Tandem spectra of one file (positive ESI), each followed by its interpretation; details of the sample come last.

{"spectrumId": 1, "precursorMz": 530.2054, "charge": "1+", "mz": [122.0272, 199.1116, 201.1272, 211.1115, 229.1222, 350.1417], "intensity": [32, 45, 3, 3, 100, 16], "label": ["C3H8NO2S+", "C14H15O+", "", "", "C15H17O2+", "C18H24NO4S+"]}
Call: Ion C24H36NO10S+, likely [M+H]+ of C24H35NO10S; structure open. Likely class: Organooxygen compounds. Retention 2.9 min.

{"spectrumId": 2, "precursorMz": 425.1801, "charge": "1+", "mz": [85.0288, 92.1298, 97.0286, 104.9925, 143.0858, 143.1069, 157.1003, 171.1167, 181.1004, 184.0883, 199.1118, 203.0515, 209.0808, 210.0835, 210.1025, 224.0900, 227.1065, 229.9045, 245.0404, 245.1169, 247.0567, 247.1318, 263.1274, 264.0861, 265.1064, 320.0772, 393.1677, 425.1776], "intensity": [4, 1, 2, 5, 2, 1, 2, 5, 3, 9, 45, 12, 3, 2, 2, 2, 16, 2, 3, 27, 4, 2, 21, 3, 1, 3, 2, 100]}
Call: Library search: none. No confident formula. Mass differences fit C6H10O5 to 263.1274, C6H12O6 to 245.1169. By mass alone: 171.1167 C13H15+, 85.0288 C4H5O2+. Retention 3.0 min.

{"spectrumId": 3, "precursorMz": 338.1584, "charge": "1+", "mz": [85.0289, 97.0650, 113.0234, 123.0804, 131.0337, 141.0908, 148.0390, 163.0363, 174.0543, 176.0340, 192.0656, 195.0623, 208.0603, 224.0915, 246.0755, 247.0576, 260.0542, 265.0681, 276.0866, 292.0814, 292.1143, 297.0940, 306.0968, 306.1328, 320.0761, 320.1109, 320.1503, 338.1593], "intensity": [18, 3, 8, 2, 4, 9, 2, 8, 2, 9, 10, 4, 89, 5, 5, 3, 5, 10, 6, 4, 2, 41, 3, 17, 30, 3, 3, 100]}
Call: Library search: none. No confident formula. Mass differences fit CH4O to 306.1328. By mass alone: 113.0234 C5H5O3+, 85.0289 C4H5O2+. Retention 2.9 min.

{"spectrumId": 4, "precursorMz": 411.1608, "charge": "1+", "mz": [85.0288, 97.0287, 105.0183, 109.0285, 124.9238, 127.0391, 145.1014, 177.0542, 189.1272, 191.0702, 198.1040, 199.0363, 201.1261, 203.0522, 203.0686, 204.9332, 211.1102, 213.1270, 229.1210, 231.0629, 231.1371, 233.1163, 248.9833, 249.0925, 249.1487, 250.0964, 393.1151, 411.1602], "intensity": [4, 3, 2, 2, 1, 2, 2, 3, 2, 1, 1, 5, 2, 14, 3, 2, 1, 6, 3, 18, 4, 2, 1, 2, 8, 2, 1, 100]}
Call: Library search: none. No confident formula. By mass alone: 145.1014 C11H13+, 127.0391 C6H7O3+, 109.0285 C6H5O2+, 105.0183 C3H5O4+, 97.0287 C5H5O2+, 85.0288 C4H5O2+. Retention 3.0 min.

{"spectrumId": 5, "precursorMz": 514.2104, "charge": "1+", "mz": [85.0290, 122.0272, 127.0391, 185.1323, 213.1272, 231.1377, 284.0802, 352.1574], "intensity": [4, 31, 2, 4, 59, 100, 3, 16], "label": ["", "C3H8NO2S+", "", "", "C15H17O+", "C15H19O2+", "", "C18H26NO4S+"]}
Call: Ion C24H36NO9S+, likely [M+H]+ of C24H35NO9S; structure open. Retention 2.9 min.

{"spectrumId": 6, "precursorMz": 379.0999, "charge": "1+", "mz": [81.0704, 93.0704, 98.0604, 99.0807, 109.0648, 111.0812, 115.0760, 127.0754, 133.1015, 135.1168, 151.1113, 181.1220, 186.1267, 190.0862, 199.1483, 208.0968, 217.0470, 236.1097, 249.9341, 259.0575, 265.9837, 272.1713, 279.1973, 289.0688, 319.0778, 325.2011, 361.0912, 379.0999], "intensity": [3, 1, 1, 1, 1, 1, 1, 2, 2, 1, 1, 1, 1, 1, 1, 12, 9, 1, 1, 2, 1, 1, 1, 3, 7, 2, 2, 100], "label": ["C6H9+", "C7H9+", "", "C6H11O+", "C7H9O+", "C7H11O+", "C6H11O2+", "C7H11O2+", "C10H13+", "C10H15+", "C10H15O+", "C11H17O2+", "", "", "", "", "C10H10NaO4+", "", "", "C12H12NaO5+", "", "", "", "C13H14NaO6+ (C3H6O3 lost)", "", "", "C16H18NaO8+ (H2O lost)", "precursor"]}
Call: Ion formula probably C16H20NaO9+. Retention 2.8 min.

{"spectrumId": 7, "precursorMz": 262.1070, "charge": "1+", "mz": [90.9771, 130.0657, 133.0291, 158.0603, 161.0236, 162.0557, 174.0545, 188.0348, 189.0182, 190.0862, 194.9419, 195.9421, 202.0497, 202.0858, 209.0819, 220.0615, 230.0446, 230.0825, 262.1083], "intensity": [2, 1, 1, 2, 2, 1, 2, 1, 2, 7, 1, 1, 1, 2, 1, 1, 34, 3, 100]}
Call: Reads as calcium adduct ion (CaC8H20N3O4+). Retention 2.9 min.

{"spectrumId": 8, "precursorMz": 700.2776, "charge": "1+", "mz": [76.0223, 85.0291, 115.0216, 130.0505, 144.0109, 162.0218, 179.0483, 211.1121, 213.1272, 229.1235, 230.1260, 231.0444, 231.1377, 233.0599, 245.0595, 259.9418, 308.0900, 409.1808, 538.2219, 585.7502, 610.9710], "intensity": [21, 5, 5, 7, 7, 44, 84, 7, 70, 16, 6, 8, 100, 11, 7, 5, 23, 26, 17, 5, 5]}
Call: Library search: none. No confident formula. By mass alone: 130.0505 C5H8NO3+, 85.0291 C4H5O2+. Retention 3.0 min.

{"spectrumId": 9, "precursorMz": 746.3475, "charge": "1+", "mz": [107.0499, 112.0763, 114.0917, 119.0494, 143.1183, 146.1657, 147.0440, 155.1178, 157.1335, 165.0552, 172.1442, 204.1028, 218.1166, 275.1772, 291.0868, 292.2018, 746.3490], "intensity": [3, 3, 3, 4, 2, 2, 100, 16, 21, 2, 8, 3, 5, 4, 3, 32, 49], "label": ["", "", "", "C8H7O+", "", "", "C9H7O2+", "C8H15N2O+", "C8H17N2O+", "", "C8H18N3O+", "", "", "", "", "C16H26N3O2+", "precursor"]}
Call: Ion formula probably C37H52N3O13+. Retention 2.8 min.

{"spectrumId": 10, "precursorMz": 616.2053, "charge": "1+", "mz": [85.0289, 122.0272, 127.0390, 138.0219, 146.0270, 199.1116, 201.1272, 211.1116, 212.0369, 213.1272, 227.1065, 229.1221, 231.1377, 232.1458, 350.1418, 370.0803], "intensity": [4, 23, 4, 2, 3, 32, 5, 5, 2, 6, 4, 100, 8, 5, 18, 5], "label": ["", "C3H8NO2S+", "", "", "", "C14H15O+", "C14H17O+", "C15H15O+", "", "C15H17O+", "", "C15H17O2+", "C15H19O2+", "", "C18H24NO4S+", "C12H20NO10S+"]}
Call: Ion C27H38NO13S+, likely [M+H]+ of C27H37NO13S; structure open. Retention 3.1 min.

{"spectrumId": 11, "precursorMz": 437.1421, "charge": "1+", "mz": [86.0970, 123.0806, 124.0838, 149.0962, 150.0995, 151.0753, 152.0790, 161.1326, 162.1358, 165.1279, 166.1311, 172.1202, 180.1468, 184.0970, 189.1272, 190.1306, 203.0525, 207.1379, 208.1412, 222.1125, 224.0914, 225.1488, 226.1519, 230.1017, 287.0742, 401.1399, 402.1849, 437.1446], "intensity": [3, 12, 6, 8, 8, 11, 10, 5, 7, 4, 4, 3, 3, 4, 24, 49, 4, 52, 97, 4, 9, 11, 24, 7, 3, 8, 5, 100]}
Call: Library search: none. No confident formula. By mass alone: 161.1326 C12H17+, 149.0962 C10H13O+, 123.0806 C8H11O+. Retention 3.1 min.

{"spectrumId": 12, "precursorMz": 446.2365, "charge": "1+", "mz": [85.0289, 87.0446, 89.0602, 97.0288, 103.0392, 115.0394, 127.0393, 133.0864, 133.1012, 145.0495, 161.0447, 163.0597, 171.1175, 173.1321, 185.1324, 187.1485, 197.1322, 203.1439, 213.1271, 215.1426, 231.1378, 233.1531, 249.1483, 251.1631, 269.1744, 285.1059, 393.1901, 405.1713], "intensity": [23, 3, 8, 85, 3, 11, 11, 6, 4, 17, 3, 4, 3, 10, 4, 7, 3, 3, 12, 14, 10, 12, 100, 12, 4, 6, 39, 8], "label": ["C4H5O2+", "", "C4H9O2+", "C5H5O2+", "", "C5H7O3+", "C6H7O3+", "C6H13O3+", "", "C6H9O4+", "", "", "", "C13H17+", "", "C14H19+", "", "", "C15H17O+", "C15H19O+", "C15H19O2+", "C15H21O2+", "C15H21O3+", "", "C15H25O4+", "", "", ""]}
Call: Ion formula probably C21H36NO9+. Retention 3.0 min.

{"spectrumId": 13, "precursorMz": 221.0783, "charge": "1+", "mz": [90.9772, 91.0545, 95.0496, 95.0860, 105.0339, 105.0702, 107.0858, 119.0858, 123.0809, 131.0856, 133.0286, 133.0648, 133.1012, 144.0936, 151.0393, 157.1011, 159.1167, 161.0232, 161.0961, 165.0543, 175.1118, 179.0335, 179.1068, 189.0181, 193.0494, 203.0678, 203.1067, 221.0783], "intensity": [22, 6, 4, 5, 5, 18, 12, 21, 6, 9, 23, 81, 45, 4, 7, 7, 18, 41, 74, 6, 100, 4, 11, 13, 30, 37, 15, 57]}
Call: Composition C10H14NaO4+; not identified further. A better scan would help confirm this. Much of the strong signal is not assigned to this ion. Retention 3.1 min.

{"spectrumId": 14, "precursorMz": 401.1799, "charge": "1+", "mz": [83.0496, 85.0290, 86.0968, 87.0444, 95.0860, 97.0286, 105.0702, 107.0860, 115.0389, 119.0859, 121.1012, 123.0806, 123.1169, 133.0649, 133.1011, 145.1012, 147.1169, 149.0960, 151.0753, 161.0961, 161.1324, 165.1273, 171.1168, 179.1428, 189.1273, 207.1379, 225.1482, 401.1806], "intensity": [3, 4, 3, 2, 6, 3, 5, 4, 3, 4, 4, 24, 2, 3, 3, 3, 5, 19, 19, 2, 13, 9, 5, 5, 60, 100, 10, 10], "label": ["", "C4H5O2+", "", "", "C7H11+", "", "C8H9+", "C8H11+", "", "", "C9H13+", "C8H11O+", "", "", "", "", "C11H15+", "C10H13O+", "C9H11O2+", "", "C12H17+", "C11H17O+", "C13H15+", "C12H19O+", "C13H17O+", "C13H19O2+", "C13H21O3+", "precursor"]}
Call: Ion C19H29O9+, likely [M+H]+ of C19H28O9; structure open. Retention 3.1 min.

{"spectrumId": 15, "precursorMz": 441.1727, "charge": "1+", "mz": [81.0704, 86.0968, 97.0294, 116.0711, 150.9998, 155.0309, 160.0860, 175.1480, 177.1638, 181.0110, 199.1126, 199.1810, 215.1397, 227.1751, 231.1357, 235.1158, 246.1231, 247.1303, 261.1126, 275.1240, 377.1588, 405.1515, 423.1625, 441.1728], "intensity": [1, 1, 1, 2, 1, 1, 3, 2, 1, 1, 1, 2, 1, 2, 1, 1, 1, 27, 1, 1, 1, 18, 4, 100], "label": ["", "", "", "", "C5H4NaO4+", "", "", "C13H19+", "", "", "", "", "", "", "C13H20NaO2+", "", "", "C13H20NaO3+", "", "", "", "", "C19H28NaO9+ (H2O lost)", "precursor"]}
Call: Ion formula probably C19H30NaO10+. Retention 3.1 min.
Structure candidates for C19H30O10 [M+Na]+, most likely first: O=C(O)CCCCCCCCC1OC(O)CC1C1(O)C(=O)OC2C(O)COC21O 24%; none of these 76%

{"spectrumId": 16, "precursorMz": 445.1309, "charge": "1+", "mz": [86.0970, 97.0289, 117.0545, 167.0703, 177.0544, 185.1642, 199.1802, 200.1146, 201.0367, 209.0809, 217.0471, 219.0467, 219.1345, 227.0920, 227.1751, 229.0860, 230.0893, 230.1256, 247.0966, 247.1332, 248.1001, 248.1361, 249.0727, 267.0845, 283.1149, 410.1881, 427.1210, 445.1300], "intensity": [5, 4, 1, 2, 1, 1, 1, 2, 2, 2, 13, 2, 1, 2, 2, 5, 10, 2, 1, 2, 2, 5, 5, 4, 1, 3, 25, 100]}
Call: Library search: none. No confident formula. Mass differences fit H2O to 427.1210. By mass alone: 97.0289 C5H5O2+, 86.0970 C5H12N+. Retention 2.8 min.

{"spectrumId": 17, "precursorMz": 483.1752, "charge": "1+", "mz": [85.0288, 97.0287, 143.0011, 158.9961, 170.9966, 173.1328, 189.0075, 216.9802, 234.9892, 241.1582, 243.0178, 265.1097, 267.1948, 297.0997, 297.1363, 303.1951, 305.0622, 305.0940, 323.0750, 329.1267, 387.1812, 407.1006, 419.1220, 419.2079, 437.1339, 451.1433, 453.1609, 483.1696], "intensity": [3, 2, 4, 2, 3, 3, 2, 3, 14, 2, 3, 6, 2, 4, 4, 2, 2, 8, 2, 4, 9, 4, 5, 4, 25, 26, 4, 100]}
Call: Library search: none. No confident formula. Mass differences fit C2H6O to 437.1339. By mass alone: 173.1328 C13H17+, 97.0287 C5H5O2+, 85.0288 C4H5O2+. Retention 3.0 min.

{"spectrumId": 18, "precursorMz": 432.2070, "charge": "1+", "mz": [81.0341, 85.0289, 87.0445, 97.0288, 99.0443, 103.0393, 113.0236, 115.0392, 117.0548, 131.0339, 133.0495, 141.0181, 145.0495, 150.0759, 159.0287, 161.0442, 177.0392, 179.0549, 209.0443, 227.0546, 229.1066, 237.0393, 245.0652, 247.1172, 255.0496, 273.0601, 291.0706, 361.1487], "intensity": [3, 63, 50, 64, 4, 10, 6, 88, 5, 16, 70, 28, 3, 12, 42, 4, 100, 4, 3, 7, 4, 2, 5, 7, 11, 77, 21, 21], "label": ["", "C4H5O2+", "C4H7O2+", "C5H5O2+", "", "C4H7O3+", "C5H5O3+", "C5H7O3+", "C5H9O3+", "C5H7O4+", "C5H9O4+", "C6H5O4+", "", "C5H12NO4+", "C6H7O5+", "", "C6H9O6+", "", "", "C10H11O6+", "C11H17O5+", "", "", "", "", "", "", ""]}
Call: Ion C16H34NO12+, likely [M+NH4]+ of C16H30O12; structure open. Retention 2.9 min.

{"spectrumId": 19, "precursorMz": 595.1996, "charge": "1+", "mz": [82.0487, 85.0290, 87.0446, 89.0603, 97.0289, 107.0495, 133.0858, 134.0893, 145.0654, 167.0702, 173.0598, 177.1128, 181.0495, 185.0422, 193.0854, 201.0543, 205.0476, 205.0865, 221.0808, 233.0809, 235.1689, 249.0760, 253.1805, 331.0998, 387.1433, 403.1375, 415.1384, 417.1538], "intensity": [4, 9, 5, 21, 5, 16, 16, 4, 3, 100, 7, 3, 60, 5, 3, 15, 4, 4, 20, 26, 4, 8, 5, 45, 53, 25, 42, 13], "label": ["", "C4H5O2+", "C4H7O2+", "C4H9O2+", "C5H5O2+", "C7H7O+", "C6H13O3+", "", "", "C9H11O3+", "C11H9O2+", "", "C9H9O4+", "", "", "C12H9O3+", "", "C12H13O3+", "C12H13O4+", "C13H13O4+", "", "C13H13O5+", "C15H25O3+", "", "C21H23O7+", "", "C22H23O8+", "C22H25O8+"]}
Call: [M+H-H2O]+ of C28H36O15; a weak lead is COc1cc(C2OCC3(O)C(c4cc(OC)c(OC5OC(CO)C(O)C(O)C5O)c(OC)c4)OCC23O)cc(OC)c1O or something close to it. Retention 3.1 min.

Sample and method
Source: Stachytarpheta cayennensis
Acquired on: Q Exactive
This injection: method: C18 reverse phase, positive mode, Q Exactive; latitude and longitude as deposited: 21.63 N, 158.04 W; material: plant; extract: methanol-water (4:1)
Data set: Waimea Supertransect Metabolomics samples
